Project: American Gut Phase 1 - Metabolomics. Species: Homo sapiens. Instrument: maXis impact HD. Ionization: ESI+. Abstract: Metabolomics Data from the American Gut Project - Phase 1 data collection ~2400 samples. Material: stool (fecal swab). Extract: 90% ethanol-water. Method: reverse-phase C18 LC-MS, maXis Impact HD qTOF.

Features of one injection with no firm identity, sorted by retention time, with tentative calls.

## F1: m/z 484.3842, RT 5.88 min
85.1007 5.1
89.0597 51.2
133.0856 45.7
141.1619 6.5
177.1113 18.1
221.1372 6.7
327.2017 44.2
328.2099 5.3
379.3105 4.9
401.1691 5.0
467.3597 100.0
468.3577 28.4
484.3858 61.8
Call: [M+NH4]+ of C24H50O8; a weak lead is CCCCCCCCCCOCCOCCOCCOCCOCCOCCOCCO or something close to it.
Fragment ions: m/z 85.1007 C6H13+; m/z 89.0597 C4H9O2+; m/z 221.1372 C10H21O5+; m/z 327.2017 C14H31O8+; m/z 467.3597 C24H51O8+; m/z 484.3858 C24H54NO8+ precursor
Ranked candidates for C24H50O8 [M+NH4]+: CCCCCCCCCCOCCOCCOCCOCCOCCOCCOCCO, p=0.57; CC(C)CCCCCCCOCCOCCOCCOCCOCCOCCOCCO, p=0.06; other, p=0.37

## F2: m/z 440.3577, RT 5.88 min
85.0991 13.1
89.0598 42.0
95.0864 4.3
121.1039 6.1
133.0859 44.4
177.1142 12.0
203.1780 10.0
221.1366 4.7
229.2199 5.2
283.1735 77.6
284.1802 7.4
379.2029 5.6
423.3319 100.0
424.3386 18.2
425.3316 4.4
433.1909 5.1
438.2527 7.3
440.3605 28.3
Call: [M+NH4]+ of C22H46O7; a weak lead is CCCCCCCCCCOCCOCCOCCOCCOCCOCCO or something close to it.
Fragment ions: m/z 89.0598 C4H9O2+; m/z 203.1780 C15H23+; m/z 221.1366 C10H21O5+; m/z 283.1735 C12H27O7+; m/z 423.3319 C22H47O7+; m/z 440.3605 C22H50NO7+ precursor
Ranked candidates for C22H46O7 [M+NH4]+: CCCCCCCCCCOCCOCCOCCOCCOCCOCCO, p=0.61; CC(C)CCCCCCCOCCOCCOCCOCCOCCOCCO, p=0.05; CCCCCC(CCC)COCCOCCOCCOCCOCCOCCO, p=0.03; other, p=0.31

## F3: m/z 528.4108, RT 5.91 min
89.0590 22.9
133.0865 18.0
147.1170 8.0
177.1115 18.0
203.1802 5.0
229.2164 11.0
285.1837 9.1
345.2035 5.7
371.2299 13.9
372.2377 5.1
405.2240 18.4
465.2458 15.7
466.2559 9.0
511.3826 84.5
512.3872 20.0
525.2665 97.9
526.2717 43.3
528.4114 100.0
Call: Ion C26H58NO9+, likely [M+NH4]+ of C26H54O9; structure open.

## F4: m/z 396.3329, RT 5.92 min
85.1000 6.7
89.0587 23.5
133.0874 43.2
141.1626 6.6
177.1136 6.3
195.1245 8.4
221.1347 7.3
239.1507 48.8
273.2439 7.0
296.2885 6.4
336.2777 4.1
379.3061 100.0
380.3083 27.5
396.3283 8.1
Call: Composition C20H46NO6+; not identified further. Likely class: Organooxygen compounds. A better scan would help confirm this.
Fragment ions: m/z 89.0587 C4H9O2+; m/z 141.1626 C10H21+; m/z 379.3061 C20H43O6+; m/z 396.3283 C20H46NO6+ precursor

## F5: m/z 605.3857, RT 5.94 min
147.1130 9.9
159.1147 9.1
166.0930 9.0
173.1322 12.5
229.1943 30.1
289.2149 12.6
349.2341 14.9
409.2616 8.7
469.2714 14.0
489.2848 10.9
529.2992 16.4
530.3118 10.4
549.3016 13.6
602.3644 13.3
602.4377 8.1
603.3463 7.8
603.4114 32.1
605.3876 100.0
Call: Composition C29H58NaO11+; not identified further. Another ion of the same compound would help confirm this.

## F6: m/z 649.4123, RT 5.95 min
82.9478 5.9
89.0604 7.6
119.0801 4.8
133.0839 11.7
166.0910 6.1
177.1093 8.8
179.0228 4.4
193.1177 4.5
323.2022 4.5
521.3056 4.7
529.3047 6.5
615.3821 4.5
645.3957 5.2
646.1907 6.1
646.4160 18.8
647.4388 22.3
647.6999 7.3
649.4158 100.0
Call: Composition C31H62NaO12+; not identified further. Another ion of the same compound would help confirm this.

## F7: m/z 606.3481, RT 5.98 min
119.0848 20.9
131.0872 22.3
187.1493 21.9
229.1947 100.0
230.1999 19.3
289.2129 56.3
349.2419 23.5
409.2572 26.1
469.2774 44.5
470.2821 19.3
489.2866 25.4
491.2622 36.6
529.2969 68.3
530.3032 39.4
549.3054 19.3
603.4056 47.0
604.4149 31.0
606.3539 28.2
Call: Tentative composition C29H52NO12+. A better scan would help confirm this.

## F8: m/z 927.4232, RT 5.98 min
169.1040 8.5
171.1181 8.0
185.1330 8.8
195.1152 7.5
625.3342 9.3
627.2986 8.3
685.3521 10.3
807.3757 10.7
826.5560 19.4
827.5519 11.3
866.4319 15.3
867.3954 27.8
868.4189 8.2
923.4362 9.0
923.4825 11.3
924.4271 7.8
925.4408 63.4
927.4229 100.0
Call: Tentative composition C43H68NaO20+. A better scan would help confirm this.

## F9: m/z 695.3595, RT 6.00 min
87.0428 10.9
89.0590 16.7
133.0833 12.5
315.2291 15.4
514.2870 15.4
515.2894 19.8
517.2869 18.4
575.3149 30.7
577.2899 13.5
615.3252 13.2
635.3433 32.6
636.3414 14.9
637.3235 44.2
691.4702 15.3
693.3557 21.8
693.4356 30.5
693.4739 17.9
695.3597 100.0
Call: Composition C36H55O13+; not identified further. A better scan would help confirm this.

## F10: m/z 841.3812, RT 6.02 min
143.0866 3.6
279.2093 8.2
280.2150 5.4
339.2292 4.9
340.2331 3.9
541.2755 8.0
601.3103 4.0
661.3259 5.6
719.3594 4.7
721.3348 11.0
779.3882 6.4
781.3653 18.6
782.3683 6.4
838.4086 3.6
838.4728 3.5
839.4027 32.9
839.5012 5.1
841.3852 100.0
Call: Tentative composition C39H62NaO18+. Another ion of the same compound would help confirm this.

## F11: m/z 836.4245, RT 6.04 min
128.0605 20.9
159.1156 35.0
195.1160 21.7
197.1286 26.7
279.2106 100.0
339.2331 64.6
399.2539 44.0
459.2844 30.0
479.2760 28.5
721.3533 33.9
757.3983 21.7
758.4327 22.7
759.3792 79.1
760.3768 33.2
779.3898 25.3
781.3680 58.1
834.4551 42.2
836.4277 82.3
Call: Tentative composition C39H66NO18+. A better scan would help confirm this.
Fragment ions: m/z 159.1156 C12H15+; m/z 195.1160 C15H15+; m/z 279.2106 C21H27+; m/z 339.2331 C23H31O2+; m/z 399.2539 C25H35O4+; m/z 459.2844 C23H41NO8+•; m/z 721.3533 C33H55NO16+•; m/z 757.3983 C38H61O15+; m/z 758.4327 C38H64NO14+; m/z 759.3792 C37H59O16+; m/z 760.3768 C36H58NO16+; m/z 779.3898 C36H61NO17+•; m/z 781.3680 C35H59NO18+•; m/z 836.4277 C39H66NO18+ precursor

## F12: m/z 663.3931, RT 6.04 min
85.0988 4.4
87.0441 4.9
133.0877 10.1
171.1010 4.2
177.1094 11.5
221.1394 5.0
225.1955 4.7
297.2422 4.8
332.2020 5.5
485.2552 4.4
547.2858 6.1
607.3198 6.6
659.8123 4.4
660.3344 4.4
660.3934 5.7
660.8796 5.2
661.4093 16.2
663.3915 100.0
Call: Tentative composition C33H59O13+. A better scan would help confirm this.

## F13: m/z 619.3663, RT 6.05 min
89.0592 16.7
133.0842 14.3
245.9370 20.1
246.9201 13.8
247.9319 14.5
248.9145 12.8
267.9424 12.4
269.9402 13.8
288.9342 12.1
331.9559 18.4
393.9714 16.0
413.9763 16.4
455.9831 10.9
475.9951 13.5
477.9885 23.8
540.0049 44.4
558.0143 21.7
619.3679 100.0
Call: Fragments with one fitting formula: 89.0592 C4H9O2+. Commonly read as 89.0592 (polyethylene glycol unit), though other structures fit.

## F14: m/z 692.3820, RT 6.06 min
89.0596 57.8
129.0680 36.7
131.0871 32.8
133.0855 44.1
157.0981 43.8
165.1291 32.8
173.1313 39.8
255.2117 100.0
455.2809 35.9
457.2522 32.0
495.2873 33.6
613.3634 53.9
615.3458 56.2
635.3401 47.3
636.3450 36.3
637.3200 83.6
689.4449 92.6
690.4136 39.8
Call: Tentative composition C33H58NO14+. A better scan would help confirm this.

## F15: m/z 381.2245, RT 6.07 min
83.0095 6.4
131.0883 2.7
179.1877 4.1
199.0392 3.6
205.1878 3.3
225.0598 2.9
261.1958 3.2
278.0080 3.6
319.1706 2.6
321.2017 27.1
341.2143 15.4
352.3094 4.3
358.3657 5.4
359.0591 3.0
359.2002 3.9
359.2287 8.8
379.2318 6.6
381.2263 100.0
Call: Tentative composition C19H34NaO6+.

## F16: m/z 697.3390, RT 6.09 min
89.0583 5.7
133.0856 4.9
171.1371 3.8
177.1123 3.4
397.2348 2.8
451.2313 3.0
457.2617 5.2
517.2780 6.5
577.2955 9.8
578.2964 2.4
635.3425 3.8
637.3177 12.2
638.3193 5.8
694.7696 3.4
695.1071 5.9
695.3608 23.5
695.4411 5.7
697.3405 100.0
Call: Tentative composition C33H54NaO14+. A better scan would help confirm this.
Fragment ions: m/z 171.1371 C10H19O2+; m/z 397.2348 C23H34NaO4+; m/z 457.2617 C20H41O11+; m/z 517.2780 C27H42NaO8+; m/z 577.2955 C29H46NaO10+; m/z 635.3425 C32H52NaO11+; m/z 637.3177 C31H50NaO12+; m/z 697.3405 C33H54NaO14+ precursor

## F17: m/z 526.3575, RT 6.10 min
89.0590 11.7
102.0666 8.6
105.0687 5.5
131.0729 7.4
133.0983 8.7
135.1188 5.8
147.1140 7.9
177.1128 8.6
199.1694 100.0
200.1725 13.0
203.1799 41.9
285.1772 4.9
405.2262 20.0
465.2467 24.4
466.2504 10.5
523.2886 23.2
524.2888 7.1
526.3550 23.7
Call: Tentative composition C25H52NO10+.
Fragment ions: m/z 89.0590 C4H9O2+; m/z 105.0687 C8H9+; m/z 199.1694 C12H23O2+; m/z 203.1799 C15H23+; m/z 526.3550 C25H52NO10+ precursor
Ranked candidates for C25H48O10 [M+NH4]+: CCCCCCCCCC(=O)OCCOCCOCCOCCOCCOCCOCC(=O)OC, p=0.36; CCCCCCCCCC(=O)OCCOCCOCCOCCOCCOCCOCCC(=O)O, p=0.20; other, p=0.44

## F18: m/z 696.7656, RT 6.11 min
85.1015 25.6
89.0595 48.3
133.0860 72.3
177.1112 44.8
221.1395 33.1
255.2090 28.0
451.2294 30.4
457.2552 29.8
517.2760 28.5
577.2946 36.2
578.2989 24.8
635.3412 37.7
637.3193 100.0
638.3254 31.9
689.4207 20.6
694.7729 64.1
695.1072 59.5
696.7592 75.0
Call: Fragments with one fitting formula: 89.0595 C4H9O2+, 85.1015 C6H13+. Commonly read as 89.0595 (polyethylene glycol unit), though other structures fit.

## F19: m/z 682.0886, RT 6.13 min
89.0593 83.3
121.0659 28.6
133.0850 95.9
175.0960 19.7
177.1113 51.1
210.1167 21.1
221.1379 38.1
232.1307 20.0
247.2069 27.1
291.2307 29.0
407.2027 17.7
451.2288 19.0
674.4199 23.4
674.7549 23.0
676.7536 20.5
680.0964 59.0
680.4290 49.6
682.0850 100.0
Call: Fragments with one fitting formula: 89.0593 C4H9O2+. Commonly read as 89.0593 (polyethylene glycol unit), though other structures fit.

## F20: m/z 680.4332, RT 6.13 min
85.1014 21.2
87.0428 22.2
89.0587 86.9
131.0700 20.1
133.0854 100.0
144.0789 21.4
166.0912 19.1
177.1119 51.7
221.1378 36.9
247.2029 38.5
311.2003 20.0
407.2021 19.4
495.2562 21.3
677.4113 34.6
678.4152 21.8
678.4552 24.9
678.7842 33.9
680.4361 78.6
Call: Fragments with one fitting formula: 89.0587 C4H9O2+, 85.1014 C6H13+. Commonly read as 89.0587 (polyethylene glycol unit), though other structures fit.

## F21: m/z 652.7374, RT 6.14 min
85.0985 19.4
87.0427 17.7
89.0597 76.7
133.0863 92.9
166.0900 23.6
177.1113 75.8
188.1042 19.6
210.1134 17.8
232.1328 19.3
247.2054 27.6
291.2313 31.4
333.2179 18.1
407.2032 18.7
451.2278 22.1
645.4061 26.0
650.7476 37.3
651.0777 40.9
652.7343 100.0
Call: Fragments with one fitting formula: 89.0597 C4H9O2+. Commonly read as 89.0597 (polyethylene glycol unit), though other structures fit.

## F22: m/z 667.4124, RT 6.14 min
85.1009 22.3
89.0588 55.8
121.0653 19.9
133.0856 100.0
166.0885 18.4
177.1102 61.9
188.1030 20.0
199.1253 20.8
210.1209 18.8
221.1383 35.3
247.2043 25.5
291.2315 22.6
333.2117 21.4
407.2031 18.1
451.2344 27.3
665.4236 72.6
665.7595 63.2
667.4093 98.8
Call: Fragments with one fitting formula: 121.0653 C8H9O+, 89.0588 C4H9O2+, 85.1009 C6H13+. Commonly read as 89.0588 (polyethylene glycol unit), though other structures fit.

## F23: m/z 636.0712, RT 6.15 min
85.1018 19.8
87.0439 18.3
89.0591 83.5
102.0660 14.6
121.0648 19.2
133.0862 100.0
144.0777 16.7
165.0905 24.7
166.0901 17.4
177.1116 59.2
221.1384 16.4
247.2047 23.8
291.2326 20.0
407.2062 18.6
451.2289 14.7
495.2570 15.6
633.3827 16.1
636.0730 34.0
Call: Fragments with one fitting formula: 121.0648 C8H9O+, 89.0591 C4H9O2+, 87.0439 C4H7O2+, 85.1018 C6H13+. Commonly read as 89.0591 (polyethylene glycol unit), though other structures fit.

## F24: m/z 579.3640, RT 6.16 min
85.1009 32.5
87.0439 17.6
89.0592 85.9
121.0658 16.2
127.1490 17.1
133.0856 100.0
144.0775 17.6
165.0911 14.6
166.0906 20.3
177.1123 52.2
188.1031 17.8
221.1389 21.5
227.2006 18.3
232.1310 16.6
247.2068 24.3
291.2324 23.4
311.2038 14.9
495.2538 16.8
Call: Fragments with one fitting formula: 89.0592 C4H9O2+, 87.0439 C4H7O2+, 85.1009 C6H13+. Commonly read as 89.0592 (polyethylene glycol unit), though other structures fit.

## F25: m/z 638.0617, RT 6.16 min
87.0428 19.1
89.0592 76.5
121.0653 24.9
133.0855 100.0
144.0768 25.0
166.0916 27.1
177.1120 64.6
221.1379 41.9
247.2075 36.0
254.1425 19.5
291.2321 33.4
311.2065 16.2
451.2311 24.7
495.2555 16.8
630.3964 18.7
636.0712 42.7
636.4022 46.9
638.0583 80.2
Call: Fragments with one fitting formula: 121.0653 C8H9O+, 89.0592 C4H9O2+. Commonly read as 89.0592 (polyethylene glycol unit), though other structures fit.
